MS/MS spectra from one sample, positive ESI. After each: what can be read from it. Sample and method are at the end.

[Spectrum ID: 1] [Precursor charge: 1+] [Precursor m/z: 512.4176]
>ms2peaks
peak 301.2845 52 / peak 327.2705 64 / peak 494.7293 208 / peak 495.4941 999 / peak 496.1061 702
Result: Composition C26H58NO8+; not identified further. This scan alone may not settle the call. Some main peaks are unassigned, so the spectrum may be mixed. Eluted at 446 s.

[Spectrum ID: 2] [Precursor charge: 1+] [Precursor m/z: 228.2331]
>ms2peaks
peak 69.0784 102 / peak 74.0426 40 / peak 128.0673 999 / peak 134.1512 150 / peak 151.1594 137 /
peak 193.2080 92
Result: Tentative composition C14H30NO+. Some main peaks are unassigned, so the spectrum may be mixed. Eluted at 467 s.

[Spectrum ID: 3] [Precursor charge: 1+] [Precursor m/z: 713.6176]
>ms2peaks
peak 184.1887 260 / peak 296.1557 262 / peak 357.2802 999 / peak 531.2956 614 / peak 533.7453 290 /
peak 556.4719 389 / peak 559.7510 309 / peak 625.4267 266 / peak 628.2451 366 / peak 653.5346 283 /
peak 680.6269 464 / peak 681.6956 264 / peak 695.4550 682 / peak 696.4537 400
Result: Tentative composition C40H81N4O6+. Another ion of the same compound would help confirm this. Some main peaks are unassigned, so the spectrum may be mixed. Eluted at 483 s.

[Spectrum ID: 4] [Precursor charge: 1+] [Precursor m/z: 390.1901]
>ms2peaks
peak 105.0704 999 (C8H9+) / peak 182.0644 203 (C9H12NOS+) / peak 208.0802 57 (C11H14NOS+) / peak 286.1276 739 (C17H20NOS+) / peak 312.1434 53 (C19H22NOS+ loss of C6H6) /
peak 390.1904 105 (C25H28NOS+ precursor)
Result: Tentative composition C25H28NOS+. (p = 0.61). Eluted at 433 s.

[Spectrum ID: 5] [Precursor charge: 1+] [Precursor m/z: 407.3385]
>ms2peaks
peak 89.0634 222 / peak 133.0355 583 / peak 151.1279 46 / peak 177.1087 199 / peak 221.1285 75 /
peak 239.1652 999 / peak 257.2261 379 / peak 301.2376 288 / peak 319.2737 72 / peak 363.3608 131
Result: Composition C22H47O6+; not identified further. This scan alone may not settle the call. Some main peaks are unassigned, so the spectrum may be mixed. Eluted at 464 s.

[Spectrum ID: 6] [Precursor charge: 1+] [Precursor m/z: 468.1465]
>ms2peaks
peak 105.0703 319 (C8H9+) / peak 364.0839 301 (C21H18NOS2+) / peak 390.0999 28 (C23H20NOS2+ loss of C6H6) / peak 468.1469 999 (C29H26NOS2+ precursor)
Result: Tentative composition C29H26NOS2+. (p = 0.60). Eluted at 483 s.

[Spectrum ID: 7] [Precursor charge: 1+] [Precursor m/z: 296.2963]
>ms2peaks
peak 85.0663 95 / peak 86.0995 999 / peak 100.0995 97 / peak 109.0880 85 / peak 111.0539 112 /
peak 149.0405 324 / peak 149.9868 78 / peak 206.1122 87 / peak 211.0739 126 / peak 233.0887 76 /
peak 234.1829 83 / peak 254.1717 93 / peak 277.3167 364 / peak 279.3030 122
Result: Tentative composition C19H38NO+. This scan alone may not settle the call. Some main peaks are unassigned, so the spectrum may be mixed. Eluted at 486 s.

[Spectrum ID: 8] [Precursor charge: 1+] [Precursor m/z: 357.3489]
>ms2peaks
peak 115.0872 83 (C5H11N2O+) / peak 296.2963 999 (C19H38NO+ loss of C2H7NO) / peak 357.3504 136 (C21H45N2O2+ precursor)
Result: Ion C21H45N2O2+, likely [M+H]+ of C21H44N2O2; structure open. (p = 0.85). Eluted at 496 s.
Possible structures for C21H44N2O2 [M+H]+ (probability): 3-(hexadecanoylamino)-N,N-dimethylpropan-1-amine oxide, CCCCCCCCCCCCCCCC(=O)NCCC[N+](C)(C)[O-]: 15%; N-[3-(2-hydroxyethylamino)propyl]hexadecanamide, CCCCCCCCCCCCCCCC(=O)NCCCNCCO: 7%; none of these: 78%

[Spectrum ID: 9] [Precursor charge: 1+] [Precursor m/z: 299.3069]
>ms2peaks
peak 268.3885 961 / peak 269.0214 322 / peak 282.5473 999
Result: Composition C18H39N2O+; not identified further. This scan alone may not settle the call. Some main peaks are unassigned, so the spectrum may be mixed. Eluted at 433 s.

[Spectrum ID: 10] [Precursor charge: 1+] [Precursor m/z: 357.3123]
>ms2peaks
peak 115.0872 999 (C5H11N2O+) / peak 130.0870 365 (C6H12NO2+) / peak 147.1137 403 (C6H15N2O2+) / peak 268.2651 426 (C17H34NO+ loss of C3H7NO2) / peak 357.3134 137 (C20H41N2O3+ precursor)
Result: Ion C20H41N2O3+, likely [M+H]+ of C20H40N2O3; structure open. (p = 0.98). Eluted at 479 s.
Possible structures for C20H40N2O3 [M+H]+ (probability): N6-myristoyl lysine, CCCCCCCCCCCCCC(=O)NCCCCC(N)C(=O)O: 24%; 2,5-diaminopentanoic acid pentadecanoic acid, CCCCCCCCCCCCCCC(=O)NC(CCCN)C(=O)O: 13%; Lys-C14:0, CCCCCCCCCCCCCC(=O)NC(CCCCN)C(=O)O: 13%; none of these: 50%

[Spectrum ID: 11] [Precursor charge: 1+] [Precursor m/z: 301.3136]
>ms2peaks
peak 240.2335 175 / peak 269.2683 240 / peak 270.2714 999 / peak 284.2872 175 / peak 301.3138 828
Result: Neutral losses: NH3 to 284.2872, CH5N to 270.2714. No formula scored well. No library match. Eluted at 446 s.

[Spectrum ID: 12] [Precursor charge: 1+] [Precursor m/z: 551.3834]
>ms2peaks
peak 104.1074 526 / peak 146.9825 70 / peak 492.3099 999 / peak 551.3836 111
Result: Neutral losses: C3H9N to 492.3099. Small ions: 104.1074 C5H14NO+. Commonly read as 104.1074 (choline), though other structures fit. No formula scored well. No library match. Eluted at 481 s.

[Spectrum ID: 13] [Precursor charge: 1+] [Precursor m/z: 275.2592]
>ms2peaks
peak 107.0707 999 (C4H11O3+) / peak 146.0339 102 / peak 158.8065 125 / peak 237.7565 109 / peak 250.8013 141
Result: Tentative composition C16H35O3+. (p = 0.74). Eluted at 494 s.
Possible structures for C16H34O3 [M+H]+ (probability): 2-(2-dodecoxyethoxy)ethanol, CCCCCCCCCCCCOCCOCCO: 26%; none of these: 74%

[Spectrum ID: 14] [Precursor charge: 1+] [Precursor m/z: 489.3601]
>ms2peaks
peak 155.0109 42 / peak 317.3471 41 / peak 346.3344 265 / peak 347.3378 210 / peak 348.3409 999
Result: Composition C30H49O5+; not identified further. This scan alone may not settle the call. (p = 0.90). Eluted at 490 s.
Possible structures for C30H48O5 [M+H]+ (probability): bayogenin, CC1(C)CCC2(C(=O)O)CCC3(C)C(=CCC4C5(C)CC(O)C(O)C(C)(CO)C5CCC43C)C2C1: 11%; none of these: 89%

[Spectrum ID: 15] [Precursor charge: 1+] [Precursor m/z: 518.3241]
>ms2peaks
peak 104.1075 544 (C5H14NO+) / peak 146.9825 67 (C2H5NaO4P+) / peak 313.2754 41 (C19H37O3+) / peak 459.2504 999 (C21H41NaO7P+ loss of C3H9N) / peak 518.3241 100 (C24H50NNaO7P+ precursor)
Result: Likely the lipid LPC 16:0 (C24H50NO7P, [M+Na]+). (p = 0.73). Eluted at 464 s.

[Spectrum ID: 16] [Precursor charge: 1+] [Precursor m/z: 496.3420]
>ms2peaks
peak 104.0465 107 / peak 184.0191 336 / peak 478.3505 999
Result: Tentative composition C24H51NO7P+. Some main peaks are unassigned, so the spectrum may be mixed. Eluted at 468 s.

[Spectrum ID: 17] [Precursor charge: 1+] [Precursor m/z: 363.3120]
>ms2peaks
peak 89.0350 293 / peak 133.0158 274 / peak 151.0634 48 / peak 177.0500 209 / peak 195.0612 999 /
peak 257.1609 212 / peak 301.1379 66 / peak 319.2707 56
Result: Tentative composition C20H43O5+. This scan alone may not settle the call. Some main peaks are unassigned, so the spectrum may be mixed. Eluted at 470 s.

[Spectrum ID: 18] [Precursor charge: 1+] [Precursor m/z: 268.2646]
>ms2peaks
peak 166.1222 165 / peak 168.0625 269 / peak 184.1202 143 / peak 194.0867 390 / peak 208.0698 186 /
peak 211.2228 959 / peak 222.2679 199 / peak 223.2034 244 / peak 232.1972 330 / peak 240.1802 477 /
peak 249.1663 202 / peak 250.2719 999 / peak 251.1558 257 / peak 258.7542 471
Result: Tentative composition C17H34NO+. This scan alone may not settle the call. Some main peaks are unassigned, so the spectrum may be mixed. Eluted at 467 s.

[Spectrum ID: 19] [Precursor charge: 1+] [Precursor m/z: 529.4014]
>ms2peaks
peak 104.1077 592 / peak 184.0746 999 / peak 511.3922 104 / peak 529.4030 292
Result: Neutral losses: H2O to 511.3922. Small ions: 104.1077 C5H14NO+. Commonly read as 104.1077 (choline), though other structures fit. No formula scored well. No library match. Eluted at 480 s.

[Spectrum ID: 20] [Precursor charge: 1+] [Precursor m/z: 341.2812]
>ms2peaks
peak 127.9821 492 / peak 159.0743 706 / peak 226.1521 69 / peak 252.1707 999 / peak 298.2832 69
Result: Composition C19H37N2O3+; not identified further. This scan alone may not settle the call. Some main peaks are unassigned, so the spectrum may be mixed. Eluted at 434 s.

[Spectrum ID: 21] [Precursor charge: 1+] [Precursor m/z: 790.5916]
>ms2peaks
peak 97.1018 81 (C7H13+) / peak 117.0919 140 (C6H13O2+) / peak 133.0866 999 (C6H13O3+) / peak 162.0427 51 / peak 177.1133 280 (C8H17O4+) /
peak 184.0752 95 / peak 234.8300 62 / peak 240.0549 49 / peak 257.2799 52 / peak 325.3255 53 /
peak 417.7682 49 / peak 584.3466 50 / peak 664.7627 47 / peak 779.0438 55
Result: Ion C39H84NO14+, likely [M+NH4]+ of C39H80O14; structure open. This scan alone may not settle the call. (p = 0.77). Eluted at 455 s.
Possible structures for C39H80O14 [M+NH4]+ (probability): CCCCCCCCCCCCCOCCOCCOCCOCCOCCOCCOCCOCCOCCOCCOCCOCCOCCO: 21%; CC(C)CCCCCCCCCCOCCOCCOCCOCCOCCOCCOCCOCCOCCOCCOCCOCCOCCO: 8%; none of these: 71%

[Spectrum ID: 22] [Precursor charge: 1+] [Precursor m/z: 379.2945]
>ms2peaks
peak 89.0432 43 / peak 133.0244 40 / peak 197.2257 56 / peak 199.1244 63 / peak 224.8571 61 /
peak 250.1963 70 / peak 287.2700 57 (C16H35N2O2+ loss of C4H5NaO) / peak 297.3329 125 / peak 304.8141 69 / peak 318.3009 999 /
peak 319.2998 152 / peak 320.3552 72 / peak 361.3735 175 / peak 370.8175 49
Result: [M+Na]+ of C20H40N2O3; a weak lead is 4-amino-2-(hexadecanoylamino)butanoic acid, CCCCCCCCCCCCCCCC(=O)NC(CCN)C(=O)O or something close to it. Likely class: Carboxylic acids and derivatives. Another ion of the same compound would help confirm this. (p = 0.51). Eluted at 481 s.

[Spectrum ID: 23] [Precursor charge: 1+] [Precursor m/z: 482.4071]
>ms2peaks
peak 97.1016 51 (C7H13+) / peak 104.1074 40 / peak 117.0915 57 (C6H13O2+) / peak 133.0866 999 / peak 177.1130 308 /
peak 183.2115 41 (C13H27+) / peak 195.1238 61 (C8H19O5+) / peak 239.1500 59 (C10H23O6+) / peak 271.2645 58 / peak 283.1765 197 (C12H27O7+) /
peak 465.3808 67 (C25H53O7+ loss of NH3)
Result: Ion C25H56NO7+, likely [M+NH4]+ of C25H52O7; structure open. (p = 0.86). Eluted at 496 s.
Possible structures for C25H52O7 [M+NH4]+ (probability): CCCCCCCCCCCCCOCCOCCOCCOCCOCCOCCO: 20%; CCCCCCCCCCCC(C)OCCOCCOCCOCCOCCOCCO (in silico): 8%; none of these: 72%

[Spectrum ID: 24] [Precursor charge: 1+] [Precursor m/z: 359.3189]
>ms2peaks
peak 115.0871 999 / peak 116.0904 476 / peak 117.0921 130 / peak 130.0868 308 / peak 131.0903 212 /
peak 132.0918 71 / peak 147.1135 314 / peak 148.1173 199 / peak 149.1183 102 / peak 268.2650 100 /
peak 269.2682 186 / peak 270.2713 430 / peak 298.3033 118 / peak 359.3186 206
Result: Tentative composition C20H41N2O3+. The selected precursor is its M+2 isotope peak. Eluted at 484 s.

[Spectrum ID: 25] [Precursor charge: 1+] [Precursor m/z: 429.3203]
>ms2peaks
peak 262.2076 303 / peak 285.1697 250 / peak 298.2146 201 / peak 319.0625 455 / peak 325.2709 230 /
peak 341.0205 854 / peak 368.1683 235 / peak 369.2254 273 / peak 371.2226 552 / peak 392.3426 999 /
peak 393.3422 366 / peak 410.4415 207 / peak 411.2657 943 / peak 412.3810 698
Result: Composition C22H46NaO6+; not identified further. Another ion of the same compound would help confirm this. Some main peaks are unassigned, so the spectrum may be mixed. Eluted at 465 s.

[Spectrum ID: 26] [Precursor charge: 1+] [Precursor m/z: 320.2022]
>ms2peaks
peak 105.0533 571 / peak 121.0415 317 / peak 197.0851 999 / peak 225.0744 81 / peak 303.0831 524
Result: Tentative composition C22H26NO+. This scan alone may not settle the call. Some main peaks are unassigned, so the spectrum may be mixed. Eluted at 435 s.

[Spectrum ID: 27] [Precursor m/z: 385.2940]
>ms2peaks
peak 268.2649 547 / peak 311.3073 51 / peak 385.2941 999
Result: Composition C20H42NaO5+; not identified further. Another ion of the same compound would help confirm this. Eluted at 471 s.

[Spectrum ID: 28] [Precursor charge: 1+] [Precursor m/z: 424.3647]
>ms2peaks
peak 97.1016 46 (C7H13+) / peak 133.0867 999 / peak 151.0975 103 (C6H15O4+) / peak 177.1132 209 / peak 195.1238 72 (C8H19O5+) /
peak 239.1503 399 (C10H23O6+) / peak 257.2492 62 / peak 407.3387 118 (C22H47O6+ loss of NH3)
Result: Likely Laureth-5, CCCCCCCCCCCCOCCOCCOCCOCCOCCO or a close isomer (C22H46O6, [M+NH4]+). Likely class: Organooxygen compounds. (p = 0.77). Eluted at 461 s.
Possible structures for C22H46O6 [M+NH4]+ (probability): Laureth-5, CCCCCCCCCCCCOCCOCCOCCOCCOCCO: 77%; none of these: 23%

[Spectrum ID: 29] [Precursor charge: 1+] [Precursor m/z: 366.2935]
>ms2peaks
peak 91.0555 140 (C7H7+) / peak 136.1250 42 / peak 240.2565 654 / peak 274.2317 999 (C16H33ClN+ loss of C7H8) / peak 330.2748 264
Result: Ion C23H41ClN+, likely [M]+ of C23H41ClN; structure open. This scan alone may not settle the call. (p = 0.81). Eluted at 445 s.
Possible structures for C23H41ClN [M]+ (probability): CCCCCCCCCCCCCC(Cl)[N+](C)(C)Cc1ccccc1 (in silico): 10%; CCCCCCCCCCCCC(Cl)C[N+](C)(C)Cc1ccccc1 (in silico): 3%; none of these: 87%

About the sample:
Organism: Homo sapiens
MS platform: LTQ Orbitrap Velos
Sample metadata: strain: HEK293T; material: cells; time: 48 h
Study: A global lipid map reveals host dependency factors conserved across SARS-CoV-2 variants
Keywords: SARS-CoV-2, coronavirus, COVID-19, lipidomics, triacylglycerol, lipid droplets
